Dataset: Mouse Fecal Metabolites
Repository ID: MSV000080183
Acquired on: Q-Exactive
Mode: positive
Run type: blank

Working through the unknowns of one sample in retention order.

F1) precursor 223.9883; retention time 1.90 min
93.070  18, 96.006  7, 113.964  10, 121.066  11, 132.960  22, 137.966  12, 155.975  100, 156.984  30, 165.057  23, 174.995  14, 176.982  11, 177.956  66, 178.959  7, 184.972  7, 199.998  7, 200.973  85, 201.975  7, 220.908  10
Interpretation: Reads as inorganic or metal-containing ion. (p = 0.80)

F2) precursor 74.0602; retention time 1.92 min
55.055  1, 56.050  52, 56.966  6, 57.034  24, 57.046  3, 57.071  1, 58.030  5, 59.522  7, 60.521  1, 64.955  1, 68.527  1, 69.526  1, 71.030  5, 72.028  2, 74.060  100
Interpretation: Mass differences fit NH3 to 57.034, H2O to 56.050. Ion C3H8NO+, likely [M+H]+ of C3H7NO; structure open. (p = 0.99).
Candidates for C3H7NO [M+H]+, with the chance of each: Aminoacetone, CC(=O)CN (27%); Propanamide, CCC(N)=O (4%); 3-Aminopropanal, NCCC=O (3%); other (66%)

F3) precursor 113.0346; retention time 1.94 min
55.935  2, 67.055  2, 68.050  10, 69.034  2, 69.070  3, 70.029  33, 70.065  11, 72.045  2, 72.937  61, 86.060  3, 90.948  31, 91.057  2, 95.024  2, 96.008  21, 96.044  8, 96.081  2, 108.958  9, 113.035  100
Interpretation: Mass differences fit NH3 to 96.008, HNCO to 70.029. Ion formula C4H5N2O2+; adduct and structure open.

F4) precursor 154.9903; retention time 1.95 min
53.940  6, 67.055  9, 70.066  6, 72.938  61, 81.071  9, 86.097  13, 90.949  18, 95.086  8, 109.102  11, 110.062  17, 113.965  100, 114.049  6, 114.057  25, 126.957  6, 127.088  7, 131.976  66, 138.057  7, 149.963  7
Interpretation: Reads as iron adduct ion (FeC4H7N2O+). (p = 0.97)

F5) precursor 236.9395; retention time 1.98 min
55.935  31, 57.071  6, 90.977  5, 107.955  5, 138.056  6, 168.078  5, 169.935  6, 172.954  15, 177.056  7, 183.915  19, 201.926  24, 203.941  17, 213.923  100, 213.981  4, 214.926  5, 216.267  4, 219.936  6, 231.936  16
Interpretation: Reads as inorganic or metal-containing ion. (p = 0.80)

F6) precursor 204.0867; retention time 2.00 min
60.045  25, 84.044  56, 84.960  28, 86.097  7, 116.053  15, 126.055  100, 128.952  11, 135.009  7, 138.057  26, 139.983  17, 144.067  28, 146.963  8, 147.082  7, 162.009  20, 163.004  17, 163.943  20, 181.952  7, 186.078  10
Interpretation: Tentatively N-acetylglucosamine, CC(=O)NC1C(O)OC(CO)C(O)C1O or a related isomer (C8H15NO6, [M+H-H2O]+). (p = 0.57).
Candidates, with the chance of each: N-acetylglucosamine, CC(=O)NC1C(O)OC(CO)C(O)C1O as [M+H-H2O]+ (36%); N-Acetyl-D-Mannosamine, CC(=O)NC(C=O)C(O)C(O)C(O)CO as [M+H-H2O]+ (4%); CC1=NC2C(O1)OC(CO)C(O)C2O as [M+H]+ (3%); other (57%)

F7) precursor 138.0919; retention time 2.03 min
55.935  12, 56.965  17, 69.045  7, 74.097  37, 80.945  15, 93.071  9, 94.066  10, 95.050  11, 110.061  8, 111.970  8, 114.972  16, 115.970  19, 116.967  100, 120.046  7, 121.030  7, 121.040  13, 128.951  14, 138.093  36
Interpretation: Fragments with one fitting formula: 94.066 C6H8N+, 93.071 C7H9+, 74.097 C4H12N+. Formula: undetermined. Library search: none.

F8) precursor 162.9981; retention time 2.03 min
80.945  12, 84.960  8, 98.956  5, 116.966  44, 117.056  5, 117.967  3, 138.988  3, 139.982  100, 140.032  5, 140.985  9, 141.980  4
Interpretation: Reads as inorganic or metal-containing ion. (p = 0.80)

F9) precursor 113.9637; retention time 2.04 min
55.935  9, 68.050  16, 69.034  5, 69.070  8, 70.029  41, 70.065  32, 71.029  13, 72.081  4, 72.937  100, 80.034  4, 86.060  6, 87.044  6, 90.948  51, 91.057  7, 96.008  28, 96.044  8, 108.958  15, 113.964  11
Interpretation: Reads as iron adduct ion (FeC2H4NO+). (p = 0.97)

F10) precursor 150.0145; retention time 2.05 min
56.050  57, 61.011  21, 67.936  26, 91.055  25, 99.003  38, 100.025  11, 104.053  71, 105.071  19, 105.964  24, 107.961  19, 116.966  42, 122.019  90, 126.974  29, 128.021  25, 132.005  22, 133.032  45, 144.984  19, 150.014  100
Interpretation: Mass differences fit CO to 122.019. Formula: undetermined. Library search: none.

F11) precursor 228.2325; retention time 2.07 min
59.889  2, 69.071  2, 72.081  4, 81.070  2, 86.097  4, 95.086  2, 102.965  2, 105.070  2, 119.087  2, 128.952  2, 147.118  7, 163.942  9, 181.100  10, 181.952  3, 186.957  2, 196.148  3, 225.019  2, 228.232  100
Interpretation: Best ion formula, uncertain: C14H30NO+. A better scan would help confirm this.

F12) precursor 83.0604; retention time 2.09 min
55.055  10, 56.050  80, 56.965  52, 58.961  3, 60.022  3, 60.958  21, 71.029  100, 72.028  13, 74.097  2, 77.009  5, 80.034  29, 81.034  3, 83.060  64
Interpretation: Mass differences fit HCN to 56.050. Ion formula C4H7N2+; adduct and structure open. A better scan would help confirm this. Much of the strong signal is not assigned to this ion.

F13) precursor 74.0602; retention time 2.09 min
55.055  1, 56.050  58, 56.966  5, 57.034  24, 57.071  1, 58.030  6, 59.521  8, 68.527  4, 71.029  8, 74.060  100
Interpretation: Mass differences fit NH3 to 57.034, H2O to 56.050. Ion C3H8NO+, likely [M+H]+ of C3H7NO; structure open. (p = 0.99).
Candidates for C3H7NO [M+H]+, with the chance of each: Aminoacetone, CC(=O)CN (27%); Propanamide, CCC(N)=O (4%); 3-Aminopropanal, NCCC=O (3%); other (66%)

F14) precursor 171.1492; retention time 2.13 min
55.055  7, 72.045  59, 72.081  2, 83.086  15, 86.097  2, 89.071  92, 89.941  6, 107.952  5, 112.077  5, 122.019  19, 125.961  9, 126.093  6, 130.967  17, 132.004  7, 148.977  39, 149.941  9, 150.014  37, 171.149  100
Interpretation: Tentatively 3-Cyclohexyl-1,1-dimethylurea, CN(C)C(=O)NC1CCCCC1 (C9H18N2O, [M+H]+). (p = 0.62).
Candidates for C9H18N2O [M+H]+, with the chance of each: 3-Cyclohexyl-1,1-dimethylurea, CN(C)C(=O)NC1CCCCC1 (62%); other (38%)

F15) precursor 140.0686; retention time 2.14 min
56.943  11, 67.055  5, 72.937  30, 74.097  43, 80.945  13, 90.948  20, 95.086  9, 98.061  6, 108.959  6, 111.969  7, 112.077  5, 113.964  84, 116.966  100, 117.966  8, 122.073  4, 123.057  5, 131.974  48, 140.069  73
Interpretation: Reads as inorganic or metal-containing ion. A better scan would help confirm this. (p = 0.78)

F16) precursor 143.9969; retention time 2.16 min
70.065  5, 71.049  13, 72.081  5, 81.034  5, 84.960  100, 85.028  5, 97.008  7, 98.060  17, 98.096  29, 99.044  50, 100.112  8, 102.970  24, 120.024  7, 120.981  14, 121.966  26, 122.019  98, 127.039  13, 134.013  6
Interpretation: Reads as inorganic or metal-containing ion. A better scan would help confirm this. (p = 0.78)

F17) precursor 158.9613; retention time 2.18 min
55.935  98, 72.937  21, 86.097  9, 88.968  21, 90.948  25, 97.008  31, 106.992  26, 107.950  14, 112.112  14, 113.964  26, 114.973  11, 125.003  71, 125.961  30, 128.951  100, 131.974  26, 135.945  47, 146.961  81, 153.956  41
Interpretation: Reads as inorganic or metal-containing ion. (p = 0.80)

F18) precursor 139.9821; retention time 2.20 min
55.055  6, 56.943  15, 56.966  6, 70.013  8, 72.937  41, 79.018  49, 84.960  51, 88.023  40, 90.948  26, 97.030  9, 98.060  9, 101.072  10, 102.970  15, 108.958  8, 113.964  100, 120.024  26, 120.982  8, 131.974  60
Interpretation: Reads as inorganic or metal-containing ion. (p = 0.80)

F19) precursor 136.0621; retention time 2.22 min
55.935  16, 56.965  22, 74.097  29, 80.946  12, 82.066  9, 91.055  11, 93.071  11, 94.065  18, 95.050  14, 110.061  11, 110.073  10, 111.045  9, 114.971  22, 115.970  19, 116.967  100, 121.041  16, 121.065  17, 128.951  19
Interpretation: Best ion formula, uncertain: C5H6N5+. The call may need more than this one scan. Much of the strong signal is not assigned to this ion.

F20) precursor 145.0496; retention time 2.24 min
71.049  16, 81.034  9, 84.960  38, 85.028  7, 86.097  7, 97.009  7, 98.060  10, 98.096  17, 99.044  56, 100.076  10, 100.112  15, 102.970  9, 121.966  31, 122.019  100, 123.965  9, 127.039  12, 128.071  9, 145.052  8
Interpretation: Mass differences fit H2O to 127.039, CH2O2 to 99.044, C2H2O3 to 71.049. Ion formula C6H9O4+; adduct and structure open. Much of the strong signal is not assigned to this ion.

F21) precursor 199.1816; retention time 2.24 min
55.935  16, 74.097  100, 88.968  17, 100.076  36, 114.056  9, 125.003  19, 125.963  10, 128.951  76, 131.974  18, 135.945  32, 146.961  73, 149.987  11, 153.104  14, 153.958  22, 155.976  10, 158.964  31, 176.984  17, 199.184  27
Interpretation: Ion C11H23N2O+, likely [M+H]+ of C11H22N2O; structure open. Much of the strong signal is not assigned to this ion.

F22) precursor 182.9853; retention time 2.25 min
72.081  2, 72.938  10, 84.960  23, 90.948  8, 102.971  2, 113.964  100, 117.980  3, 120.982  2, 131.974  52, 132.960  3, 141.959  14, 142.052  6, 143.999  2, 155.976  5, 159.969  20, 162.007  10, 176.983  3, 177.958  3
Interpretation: Reads as inorganic or metal-containing ion. (p = 0.80)

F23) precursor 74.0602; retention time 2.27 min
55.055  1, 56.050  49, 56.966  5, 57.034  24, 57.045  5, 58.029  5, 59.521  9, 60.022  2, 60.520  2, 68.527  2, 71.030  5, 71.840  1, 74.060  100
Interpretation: Mass differences fit NH3 to 57.034, H2O to 56.050. Ion C3H8NO+, likely [M+H]+ of C3H7NO; structure open. (p = 0.94).
Candidates for C3H7NO [M+H]+, with the chance of each: Aminoacetone, CC(=O)CN (42%); Acetone oxime, CC(C)=NO (6%); N-Methylacetamide, CNC(C)=O (3%); 3-Aminopropanal, NCCC=O (3%); other (46%)

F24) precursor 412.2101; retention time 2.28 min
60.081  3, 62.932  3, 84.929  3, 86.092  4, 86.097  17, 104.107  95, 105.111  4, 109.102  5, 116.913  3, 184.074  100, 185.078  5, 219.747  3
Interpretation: Tentatively the lipid LPC 9:1;O (C17H34NO8P, [M+H]+). (p = 0.73)

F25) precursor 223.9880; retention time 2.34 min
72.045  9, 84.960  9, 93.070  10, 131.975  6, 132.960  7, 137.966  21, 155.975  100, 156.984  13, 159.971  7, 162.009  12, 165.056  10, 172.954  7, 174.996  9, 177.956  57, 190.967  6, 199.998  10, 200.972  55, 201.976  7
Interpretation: Reads as inorganic or metal-containing ion. (p = 0.80)
